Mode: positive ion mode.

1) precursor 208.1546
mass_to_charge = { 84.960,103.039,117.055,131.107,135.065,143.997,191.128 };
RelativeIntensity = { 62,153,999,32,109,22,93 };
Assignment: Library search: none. Formula: undetermined. Low-mass fragments fit 135.065 C5H11O4+. Retention time: 416 s.

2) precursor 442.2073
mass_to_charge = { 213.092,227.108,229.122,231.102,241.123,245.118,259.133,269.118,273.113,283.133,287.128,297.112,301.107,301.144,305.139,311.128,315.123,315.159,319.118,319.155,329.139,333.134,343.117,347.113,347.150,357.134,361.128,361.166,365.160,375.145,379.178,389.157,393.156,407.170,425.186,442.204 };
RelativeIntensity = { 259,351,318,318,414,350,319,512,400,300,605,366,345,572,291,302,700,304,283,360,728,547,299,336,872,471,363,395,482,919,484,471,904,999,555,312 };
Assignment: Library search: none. Formula: undetermined. Retention time: 400 s.

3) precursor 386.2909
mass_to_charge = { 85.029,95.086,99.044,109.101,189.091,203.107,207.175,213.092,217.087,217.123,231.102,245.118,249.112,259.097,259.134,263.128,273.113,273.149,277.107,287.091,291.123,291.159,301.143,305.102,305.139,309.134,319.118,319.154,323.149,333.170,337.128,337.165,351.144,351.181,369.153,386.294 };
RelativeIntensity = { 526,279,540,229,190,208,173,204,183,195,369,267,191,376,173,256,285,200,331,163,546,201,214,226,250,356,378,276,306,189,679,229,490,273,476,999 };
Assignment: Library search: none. Formula: undetermined. Low-mass fragments fit 109.101 C8H13+, 99.044 C5H7O2+, 95.086 C7H11+, 85.029 C4H5O2+. Retention time: 411 s.

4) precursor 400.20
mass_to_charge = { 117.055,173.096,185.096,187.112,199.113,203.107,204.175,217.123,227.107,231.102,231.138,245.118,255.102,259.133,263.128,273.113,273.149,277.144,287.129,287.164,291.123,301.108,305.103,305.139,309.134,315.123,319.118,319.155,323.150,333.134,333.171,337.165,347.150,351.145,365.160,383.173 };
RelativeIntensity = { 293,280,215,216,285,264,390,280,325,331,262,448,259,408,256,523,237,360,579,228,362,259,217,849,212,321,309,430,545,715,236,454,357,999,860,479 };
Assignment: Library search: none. Formula: undetermined. Low-mass fragments fit 117.055 C5H9O3+. Retention time: 409 s.

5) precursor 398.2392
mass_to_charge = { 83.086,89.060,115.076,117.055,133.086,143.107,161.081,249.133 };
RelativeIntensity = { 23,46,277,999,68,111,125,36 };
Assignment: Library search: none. Formula: undetermined. Low-mass fragments fit 161.081 C7H13O4+, 143.107 C8H15O2+, 133.086 C6H13O3+, 117.055 C5H9O3+, 115.076 C6H11O2+. Retention time: 402 s.

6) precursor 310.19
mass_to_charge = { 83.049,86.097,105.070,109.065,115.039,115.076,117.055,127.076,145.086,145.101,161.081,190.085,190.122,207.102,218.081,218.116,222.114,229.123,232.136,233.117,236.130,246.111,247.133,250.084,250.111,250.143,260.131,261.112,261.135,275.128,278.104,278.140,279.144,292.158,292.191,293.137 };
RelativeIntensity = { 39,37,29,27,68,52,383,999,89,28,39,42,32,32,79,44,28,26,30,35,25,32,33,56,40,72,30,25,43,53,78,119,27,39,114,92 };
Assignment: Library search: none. Formula: undetermined. Low-mass fragments fit 145.086 C7H13O3+, 117.055 C5H9O3+, 115.076 C6H11O2+. Retention time: 402 s.

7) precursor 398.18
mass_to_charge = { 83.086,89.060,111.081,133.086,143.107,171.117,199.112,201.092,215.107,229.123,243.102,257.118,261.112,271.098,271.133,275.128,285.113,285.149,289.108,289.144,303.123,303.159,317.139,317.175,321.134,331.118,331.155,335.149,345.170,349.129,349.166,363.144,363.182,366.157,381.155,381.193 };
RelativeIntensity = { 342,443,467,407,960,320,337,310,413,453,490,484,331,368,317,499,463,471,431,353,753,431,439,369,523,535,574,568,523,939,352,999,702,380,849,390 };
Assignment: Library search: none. Formula: undetermined. Low-mass fragments fit 171.117 C13H15+, 143.107 C8H15O2+, 133.086 C6H13O3+, 111.081 C7H11O+, 89.060 C4H9O2+, 83.086 C6H11+. Possible markers: 133.086 (polyethylene glycol unit), 89.060 (polyethylene glycol unit). Retention time: 396 s.

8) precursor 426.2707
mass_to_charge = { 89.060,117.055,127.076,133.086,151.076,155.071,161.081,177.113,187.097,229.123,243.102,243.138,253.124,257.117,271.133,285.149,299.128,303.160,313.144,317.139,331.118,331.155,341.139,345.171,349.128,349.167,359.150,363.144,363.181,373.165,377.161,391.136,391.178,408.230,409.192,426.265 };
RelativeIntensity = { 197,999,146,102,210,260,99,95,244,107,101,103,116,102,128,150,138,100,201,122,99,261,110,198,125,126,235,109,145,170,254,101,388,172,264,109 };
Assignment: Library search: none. Formula: undetermined. Low-mass fragments fit 161.081 C7H13O4+, 155.071 C8H11O3+, 151.076 C9H11O2+, 133.086 C6H13O3+, 127.076 C7H11O2+, 117.055 C5H9O3+, 89.060 C4H9O2+. Possible markers: 89.060 (polyethylene glycol unit). Retention time: 403 s.

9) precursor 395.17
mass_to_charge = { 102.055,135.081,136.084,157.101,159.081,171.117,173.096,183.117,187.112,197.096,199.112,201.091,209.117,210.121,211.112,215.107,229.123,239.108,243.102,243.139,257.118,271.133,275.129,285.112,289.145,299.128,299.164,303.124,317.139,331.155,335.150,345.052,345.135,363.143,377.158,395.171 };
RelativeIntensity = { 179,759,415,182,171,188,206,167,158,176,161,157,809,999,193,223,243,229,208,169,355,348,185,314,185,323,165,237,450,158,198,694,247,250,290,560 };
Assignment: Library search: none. Formula: undetermined. Low-mass fragments fit 171.117 C13H15+, 157.101 C12H13+, 135.081 C9H11O+, 102.055 C4H8NO2+. Retention time: 398 s.

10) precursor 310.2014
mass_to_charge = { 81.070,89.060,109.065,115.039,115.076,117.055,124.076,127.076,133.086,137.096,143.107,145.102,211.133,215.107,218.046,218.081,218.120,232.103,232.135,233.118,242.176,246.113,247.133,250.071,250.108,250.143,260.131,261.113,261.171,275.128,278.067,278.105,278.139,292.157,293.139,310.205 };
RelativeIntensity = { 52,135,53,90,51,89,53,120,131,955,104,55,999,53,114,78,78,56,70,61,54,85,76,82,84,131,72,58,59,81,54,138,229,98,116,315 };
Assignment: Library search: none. Formula: undetermined. Low-mass fragments fit 145.102 C11H13+, 143.107 C8H15O2+, 137.096 C9H13O+, 133.086 C6H13O3+, 127.076 C7H11O2+, 124.076 C7H10NO+, 117.055 C5H9O3+, 115.076 C6H11O2+, 115.039 C5H7O3+, 109.065 C7H9O+, 89.060 C4H9O2+, 81.070 C6H9+. Retention time: 408 s.

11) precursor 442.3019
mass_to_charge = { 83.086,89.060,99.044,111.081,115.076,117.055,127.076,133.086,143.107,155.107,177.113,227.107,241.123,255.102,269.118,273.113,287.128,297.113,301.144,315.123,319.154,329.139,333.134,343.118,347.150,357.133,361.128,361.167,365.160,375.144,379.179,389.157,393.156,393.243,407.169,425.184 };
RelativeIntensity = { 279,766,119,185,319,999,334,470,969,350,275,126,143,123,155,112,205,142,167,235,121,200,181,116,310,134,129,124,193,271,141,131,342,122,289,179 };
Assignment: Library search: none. Formula: undetermined. Low-mass fragments fit 155.107 C9H15O2+, 143.107 C8H15O2+, 133.086 C6H13O3+, 127.076 C7H11O2+, 117.055 C5H9O3+, 115.076 C6H11O2+, 111.081 C7H11O+, 99.044 C5H7O2+, 89.060 C4H9O2+, 83.086 C6H11+. Possible markers: 133.086 (polyethylene glycol unit), 89.060 (polyethylene glycol unit). Retention time: 412 s.

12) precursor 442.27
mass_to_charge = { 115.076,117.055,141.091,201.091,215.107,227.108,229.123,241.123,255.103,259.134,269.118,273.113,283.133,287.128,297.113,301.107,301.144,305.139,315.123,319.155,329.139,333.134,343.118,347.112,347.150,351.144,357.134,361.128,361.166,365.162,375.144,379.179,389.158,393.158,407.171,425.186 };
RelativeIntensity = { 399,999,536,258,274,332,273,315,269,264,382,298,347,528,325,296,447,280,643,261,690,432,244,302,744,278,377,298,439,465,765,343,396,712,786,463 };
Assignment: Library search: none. Formula: undetermined. Low-mass fragments fit 141.091 C8H13O2+, 117.055 C5H9O3+, 115.076 C6H11O2+. Retention time: 394 s.

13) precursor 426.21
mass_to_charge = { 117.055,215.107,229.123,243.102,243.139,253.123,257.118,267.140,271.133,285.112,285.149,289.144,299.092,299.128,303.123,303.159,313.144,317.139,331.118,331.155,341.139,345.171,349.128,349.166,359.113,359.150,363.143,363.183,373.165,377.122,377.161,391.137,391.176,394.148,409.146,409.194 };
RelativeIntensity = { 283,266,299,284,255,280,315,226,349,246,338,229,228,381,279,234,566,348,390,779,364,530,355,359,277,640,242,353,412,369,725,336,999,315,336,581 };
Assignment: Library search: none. Formula: undetermined. Low-mass fragments fit 117.055 C5H9O3+. Retention time: 407 s.

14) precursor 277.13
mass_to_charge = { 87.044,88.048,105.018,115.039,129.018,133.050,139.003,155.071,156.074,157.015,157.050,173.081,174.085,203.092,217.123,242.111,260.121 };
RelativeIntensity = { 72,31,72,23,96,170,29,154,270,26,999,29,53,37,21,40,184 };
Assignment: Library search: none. Formula: undetermined. Low-mass fragments fit 157.050 C7H9O4+, 155.071 C8H11O3+, 133.050 C5H9O4+, 129.018 C5H5O4+, 105.018 C3H5O4+, 87.044 C4H7O2+. Retention time: 410 s.

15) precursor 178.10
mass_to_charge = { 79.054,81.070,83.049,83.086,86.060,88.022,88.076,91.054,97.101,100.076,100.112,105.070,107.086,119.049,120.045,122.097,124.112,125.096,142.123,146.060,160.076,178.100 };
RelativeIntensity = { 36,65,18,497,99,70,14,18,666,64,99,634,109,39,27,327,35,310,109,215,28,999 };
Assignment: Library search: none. Formula: undetermined. Low-mass fragments fit 142.123 C8H16NO+, 125.096 C8H13O+, 107.086 C8H11+, 105.070 C8H9+, 100.112 C6H14N+, 100.076 C5H10NO+, 97.101 C7H13+, 86.060 C4H8NO+, 83.086 C6H11+. Retention time: 396 s.

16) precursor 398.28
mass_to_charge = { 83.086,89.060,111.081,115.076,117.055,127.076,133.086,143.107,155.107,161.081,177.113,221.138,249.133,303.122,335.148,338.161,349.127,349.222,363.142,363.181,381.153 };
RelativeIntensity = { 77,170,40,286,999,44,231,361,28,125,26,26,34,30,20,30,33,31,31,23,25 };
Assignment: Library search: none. Formula: undetermined. Low-mass fragments fit 161.081 C7H13O4+, 143.107 C8H15O2+, 133.086 C6H13O3+, 117.055 C5H9O3+, 115.076 C6H11O2+, 89.060 C4H9O2+, 83.086 C6H11+. Possible markers: 133.086 (polyethylene glycol unit), 89.060 (polyethylene glycol unit). Retention time: 404 s.

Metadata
Source given for the study: environmental samples
MS platform: Q Exactive
Material: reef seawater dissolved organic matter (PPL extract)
Extract: solid-phase extraction (PPL)
Setting: coral reef, Moorea
Data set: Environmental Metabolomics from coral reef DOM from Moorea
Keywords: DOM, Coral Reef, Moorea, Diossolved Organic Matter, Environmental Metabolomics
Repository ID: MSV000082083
